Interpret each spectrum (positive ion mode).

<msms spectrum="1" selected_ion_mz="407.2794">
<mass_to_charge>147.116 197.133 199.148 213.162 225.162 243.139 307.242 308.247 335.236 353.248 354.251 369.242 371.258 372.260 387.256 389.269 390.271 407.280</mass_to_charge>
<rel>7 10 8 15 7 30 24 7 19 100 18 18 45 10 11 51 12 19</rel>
<label>"C11H15+" "C15H17+" "C15H19+" "C16H21+" "" "" "C23H31+" "" "C24H31O+ loss of H8O4" "C24H33O2+ loss of 3 H2O" "" "" "C24H35O3+ loss of 2 H2O" "" "" "C24H37O4+ loss of H2O" "" "precursor"</label>
</msms>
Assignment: Likely 3-alpha-7-beta-12-keto, CC(CCC(=O)O)C1CCC2C3C(O)CC4CC(O)CCC4(C)C3CC(=O)C12C or a close isomer (C24H38O5, [M+H]+). Class: Steroids and steroid derivatives. It comes off at 4.2 min.
Chance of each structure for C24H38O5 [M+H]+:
3-alpha-7-beta-12-keto, CC(CCC(=O)O)C1CCC2C3C(O)CC4CC(O)CCC4(C)C3CC(=O)C12C, p=0.29
3alpha,12beta-Dihydroxy-11-oxo-5beta-cholan-24-oic Acid, CC(CCC(=O)O)C1CCC2C3CCC4CC(O)CCC4(C)C3C(=O)C(O)C12C, p=0.05
CC(CCC(=O)O)C1CC(=O)C2C3CCC4CC(O)CCC4(C)C3CC(O)C12C, p=0.04
not listed, p=0.62

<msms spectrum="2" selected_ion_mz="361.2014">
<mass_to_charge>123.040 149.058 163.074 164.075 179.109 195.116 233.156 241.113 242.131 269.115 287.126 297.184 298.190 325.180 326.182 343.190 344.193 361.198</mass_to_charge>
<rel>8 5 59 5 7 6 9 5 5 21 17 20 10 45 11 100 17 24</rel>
<label>"" "" "C10H11O2+" "" "" "C15H15+" "" "" "" "" "C17H19O4+ loss of C4H10O" "C20H25O2+ loss of CH2O2 + H2O" "" "C21H25O3+ loss of 2 H2O" "" "C21H27O4+ loss of H2O" "" "precursor"</label>
</msms>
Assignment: Ion C21H29O5+, likely [M+H]+ of C21H28O5; structure open. It comes off at 4.4 min.
Chance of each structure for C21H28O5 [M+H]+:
Aldosterone, CC12CCC(=O)C=C1CCC1C2C(O)CC2(C=O)C(C(=O)CO)CCC12, p=0.07
aldosterone hemiacetal, CC12CCC(=O)C=C1CCC1C2C2CC3(C(O)O2)C(C(=O)CO)CCC13, p=0.04
not listed, p=0.89

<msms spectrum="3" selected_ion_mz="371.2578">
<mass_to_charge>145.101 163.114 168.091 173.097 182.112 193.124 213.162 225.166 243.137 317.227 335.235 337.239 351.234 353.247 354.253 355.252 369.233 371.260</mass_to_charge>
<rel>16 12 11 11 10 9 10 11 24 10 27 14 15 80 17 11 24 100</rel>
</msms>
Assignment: Neutral losses: H2O to 353.247, 3 H2O to 317.227. Candidate ion formulas, none certain: C24H35O3+ (score 0.91, explains 34%). Under C24H35O3+: assigned ions: 353.247 C24H33O2+, 335.235 C24H31O+, 317.227 C24H29+, 243.137 C16H19O2+, 145.101 C11H13+. It comes off at 4.2 min.

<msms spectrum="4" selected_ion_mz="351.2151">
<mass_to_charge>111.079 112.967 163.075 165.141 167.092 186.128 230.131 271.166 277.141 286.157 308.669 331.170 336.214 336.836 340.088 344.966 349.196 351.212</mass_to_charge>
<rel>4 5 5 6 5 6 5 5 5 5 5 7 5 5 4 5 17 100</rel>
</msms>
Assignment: Low-mass fragments fit 167.092 C7H11N4O+. It comes off at 4.3 min.

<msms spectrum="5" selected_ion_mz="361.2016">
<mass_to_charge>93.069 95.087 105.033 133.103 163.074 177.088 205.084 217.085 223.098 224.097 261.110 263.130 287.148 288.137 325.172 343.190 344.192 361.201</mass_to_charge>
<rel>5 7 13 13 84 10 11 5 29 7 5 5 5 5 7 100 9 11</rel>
<label>"C7H9+" "" "C7H5O+" "" "C10H11O2+" "" "" "C13H13O3+" "" "" "" "" "" "" "" "C21H27O4+ loss of H2O" "" "precursor"</label>
</msms>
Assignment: Tentative composition C21H29O5+. It comes off at 4.2 min.

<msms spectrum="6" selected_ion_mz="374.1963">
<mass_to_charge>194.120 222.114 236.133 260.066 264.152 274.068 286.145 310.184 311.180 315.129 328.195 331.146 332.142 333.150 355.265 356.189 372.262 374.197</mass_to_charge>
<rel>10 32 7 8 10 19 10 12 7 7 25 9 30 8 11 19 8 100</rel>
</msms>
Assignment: Tentative composition C21H28NO5+. A better scan would help confirm this. It comes off at 4.3 min.

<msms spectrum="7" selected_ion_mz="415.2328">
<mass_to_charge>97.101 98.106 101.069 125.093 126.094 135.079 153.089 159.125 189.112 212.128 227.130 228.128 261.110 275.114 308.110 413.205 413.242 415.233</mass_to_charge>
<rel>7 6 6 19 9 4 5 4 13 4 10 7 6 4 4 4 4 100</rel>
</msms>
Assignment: Ion formula C21H35O8+; adduct and structure open. A better scan would help confirm this. It comes off at 4.2 min.

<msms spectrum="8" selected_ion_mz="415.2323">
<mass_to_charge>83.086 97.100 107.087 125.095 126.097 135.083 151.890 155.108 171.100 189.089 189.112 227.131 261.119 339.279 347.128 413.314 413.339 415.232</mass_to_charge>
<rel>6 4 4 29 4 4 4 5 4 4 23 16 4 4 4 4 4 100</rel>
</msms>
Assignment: Ion formula C21H35O8+; adduct and structure open. A better scan would help confirm this. It comes off at 4.1 min.

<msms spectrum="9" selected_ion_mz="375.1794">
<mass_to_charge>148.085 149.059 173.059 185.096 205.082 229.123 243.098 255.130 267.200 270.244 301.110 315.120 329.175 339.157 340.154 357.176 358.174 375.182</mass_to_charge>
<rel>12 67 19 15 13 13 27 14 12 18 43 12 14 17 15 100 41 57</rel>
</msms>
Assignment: Neutral losses: 2 H2O to 339.157. It comes off at 4.3 min.

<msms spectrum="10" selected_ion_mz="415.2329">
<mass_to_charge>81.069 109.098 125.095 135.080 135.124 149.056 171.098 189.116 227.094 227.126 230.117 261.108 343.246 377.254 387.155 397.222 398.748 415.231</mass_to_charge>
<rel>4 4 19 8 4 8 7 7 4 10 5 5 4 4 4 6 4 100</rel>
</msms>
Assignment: Tentative composition C21H35O8+. A better scan would help confirm this. It comes off at 4.2 min.

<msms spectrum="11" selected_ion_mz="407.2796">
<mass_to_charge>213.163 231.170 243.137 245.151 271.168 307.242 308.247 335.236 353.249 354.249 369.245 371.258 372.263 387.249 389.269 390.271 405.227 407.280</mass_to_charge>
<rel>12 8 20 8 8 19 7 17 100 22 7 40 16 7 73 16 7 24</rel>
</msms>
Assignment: Tentative composition C24H39O5+. A better scan would help confirm this. It comes off at 4.3 min.

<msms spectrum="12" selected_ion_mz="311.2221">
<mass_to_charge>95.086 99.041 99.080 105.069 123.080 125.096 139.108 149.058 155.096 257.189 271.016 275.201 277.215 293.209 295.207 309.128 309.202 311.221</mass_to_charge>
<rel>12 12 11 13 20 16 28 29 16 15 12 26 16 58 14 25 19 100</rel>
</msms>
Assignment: Tentative composition C18H31O4+. It comes off at 4.3 min.

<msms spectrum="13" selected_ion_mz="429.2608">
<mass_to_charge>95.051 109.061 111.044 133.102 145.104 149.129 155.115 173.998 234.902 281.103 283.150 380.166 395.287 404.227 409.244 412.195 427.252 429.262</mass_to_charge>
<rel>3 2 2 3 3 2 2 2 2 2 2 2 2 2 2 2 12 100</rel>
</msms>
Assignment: Tentative composition C24H38NaO5+. A better scan would help confirm this. It comes off at 4.2 min.

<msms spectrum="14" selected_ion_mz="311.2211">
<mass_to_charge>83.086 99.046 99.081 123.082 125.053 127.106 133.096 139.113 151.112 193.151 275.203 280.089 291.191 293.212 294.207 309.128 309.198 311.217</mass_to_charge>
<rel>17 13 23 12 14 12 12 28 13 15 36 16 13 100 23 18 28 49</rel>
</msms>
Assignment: Tentative composition C18H31O4+. It comes off at 4.3 min.

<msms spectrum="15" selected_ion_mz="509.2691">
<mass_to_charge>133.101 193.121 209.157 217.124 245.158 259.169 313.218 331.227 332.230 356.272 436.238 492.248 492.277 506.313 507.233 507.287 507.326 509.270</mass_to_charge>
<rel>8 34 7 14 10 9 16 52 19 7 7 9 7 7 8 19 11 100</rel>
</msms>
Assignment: Low-mass fragments fit 133.101 C10H13+. It comes off at 4.4 min.

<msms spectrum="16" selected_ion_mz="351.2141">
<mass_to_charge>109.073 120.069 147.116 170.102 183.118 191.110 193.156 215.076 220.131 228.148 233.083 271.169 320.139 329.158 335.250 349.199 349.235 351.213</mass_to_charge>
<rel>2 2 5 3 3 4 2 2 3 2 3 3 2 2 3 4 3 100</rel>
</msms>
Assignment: Ion formula C18H32NaO5+; adduct and structure open. This ion alone may not settle the call. It comes off at 4.3 min.

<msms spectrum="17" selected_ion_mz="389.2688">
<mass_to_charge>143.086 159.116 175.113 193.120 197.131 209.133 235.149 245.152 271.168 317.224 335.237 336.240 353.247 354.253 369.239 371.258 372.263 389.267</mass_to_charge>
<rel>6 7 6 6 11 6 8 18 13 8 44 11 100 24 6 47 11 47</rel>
<label>"" "C12H15+" "" "" "" "" "" "C16H21O2+" "C18H23O2+" "" "C24H31O+ loss of 3 H2O" "" "C24H33O2+ loss of 2 H2O" "" "" "C24H35O3+ loss of H2O" "" "precursor"</label>
</msms>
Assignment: [M+H-H2O]+ of C24H38O5, probably 7-Ketodeoxycholic acid, CC(CCC(=O)O)C1CCC2C3C(=O)CC4CC(O)CCC4(C)C3CC(O)C12C. Class: Steroids and steroid derivatives. It comes off at 4.2 min.
Chance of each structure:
7-Ketodeoxycholic acid, CC(CCC(=O)O)C1CCC2C3C(=O)CC4CC(O)CCC4(C)C3CC(O)C12C as [M+H-H2O]+, p=0.71
CC(CCC(=O)O)C1CCC2C3=CCC4CC(O)CCC4(C)C3=CC(O)C21C as [M+H]+, p=0.04
not listed, p=0.25

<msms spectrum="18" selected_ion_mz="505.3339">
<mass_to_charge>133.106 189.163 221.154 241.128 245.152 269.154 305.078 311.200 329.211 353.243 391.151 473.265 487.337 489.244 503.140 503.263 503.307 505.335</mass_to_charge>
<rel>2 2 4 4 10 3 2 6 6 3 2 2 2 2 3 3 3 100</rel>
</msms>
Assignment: Tentative composition C24H50NaO9+. This ion alone may not settle the call. It comes off at 4.3 min.

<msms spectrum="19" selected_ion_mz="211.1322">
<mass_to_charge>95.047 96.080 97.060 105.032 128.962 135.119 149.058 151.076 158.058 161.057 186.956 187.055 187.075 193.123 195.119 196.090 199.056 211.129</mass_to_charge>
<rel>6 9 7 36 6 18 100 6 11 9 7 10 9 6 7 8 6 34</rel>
<label>"" "" "" "C7H5O+" "" "" "C9H9O2+ loss of C3H10O" "C9H11O2+ loss of C3H8O" "" "" "" "" "" "" "" "" "" ""</label>
</msms>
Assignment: Ion C12H19O3+, likely [M+H]+ of C12H18O3; structure open. A better scan would help confirm this. It comes off at 4.3 min.

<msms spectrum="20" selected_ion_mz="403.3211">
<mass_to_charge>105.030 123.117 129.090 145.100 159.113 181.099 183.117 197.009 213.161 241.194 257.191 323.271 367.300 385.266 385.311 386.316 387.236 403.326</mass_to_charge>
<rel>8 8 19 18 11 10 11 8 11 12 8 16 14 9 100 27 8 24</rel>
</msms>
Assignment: Tentative composition C26H43O3+. It comes off at 4.4 min.

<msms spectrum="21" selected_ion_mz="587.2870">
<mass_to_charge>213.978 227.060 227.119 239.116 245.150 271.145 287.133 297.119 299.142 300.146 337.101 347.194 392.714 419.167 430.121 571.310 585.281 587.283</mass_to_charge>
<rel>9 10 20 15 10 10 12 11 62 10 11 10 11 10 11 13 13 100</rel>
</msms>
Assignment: Tentative composition C33H39N4O6+. A better scan would help confirm this. It comes off at 4.4 min.

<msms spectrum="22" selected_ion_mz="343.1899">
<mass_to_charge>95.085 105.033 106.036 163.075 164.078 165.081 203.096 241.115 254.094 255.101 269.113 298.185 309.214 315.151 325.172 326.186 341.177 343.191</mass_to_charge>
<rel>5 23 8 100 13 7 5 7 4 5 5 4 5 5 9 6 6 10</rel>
<label>"C7H11+" "C7H5O+" "" "C10H11O2+" "" "" "" "" "" "C16H15O3+ loss of C5H12O" "" "" "" "" "" "" "" "precursor"</label>
</msms>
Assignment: Ion C21H27O4+, likely [M+H]+ of C21H26O4; structure open. It comes off at 4.4 min.

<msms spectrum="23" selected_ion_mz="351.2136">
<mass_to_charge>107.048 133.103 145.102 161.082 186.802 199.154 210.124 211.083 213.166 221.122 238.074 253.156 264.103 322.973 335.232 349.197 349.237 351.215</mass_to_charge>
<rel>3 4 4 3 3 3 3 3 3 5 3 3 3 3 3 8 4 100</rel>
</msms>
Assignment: Tentative composition C18H32NaO5+. This ion alone may not settle the call. It comes off at 4.3 min.

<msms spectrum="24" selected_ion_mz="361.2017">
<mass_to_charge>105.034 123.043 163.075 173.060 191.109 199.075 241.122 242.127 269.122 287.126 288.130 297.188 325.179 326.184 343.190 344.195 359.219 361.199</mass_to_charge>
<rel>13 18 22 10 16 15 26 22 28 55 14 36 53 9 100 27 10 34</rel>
<label>"C7H5O+" "C7H7O2+" "C10H11O2+" "C11H9O2+" "" "C13H11O2+" "C16H17O2+" "" "" "C17H19O4+ loss of C4H10O" "" "" "C21H25O3+ loss of 2 H2O" "" "C21H27O4+ loss of H2O" "" "" "precursor"</label>
</msms>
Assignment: Ion C21H29O5+, likely [M+H]+ of C21H28O5; structure open. It comes off at 4.4 min.

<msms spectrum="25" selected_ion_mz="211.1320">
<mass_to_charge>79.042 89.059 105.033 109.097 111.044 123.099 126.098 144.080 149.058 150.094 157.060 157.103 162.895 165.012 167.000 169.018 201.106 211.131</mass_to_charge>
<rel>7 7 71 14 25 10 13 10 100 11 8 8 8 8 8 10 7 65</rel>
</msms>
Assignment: Ion formula C12H19O3+; adduct and structure open. A better scan would help confirm this. It comes off at 4.3 min.

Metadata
Source: Homo sapiens
MS platform: maXis
Material: feces
Dataset: Danone fermentation study
MassIVE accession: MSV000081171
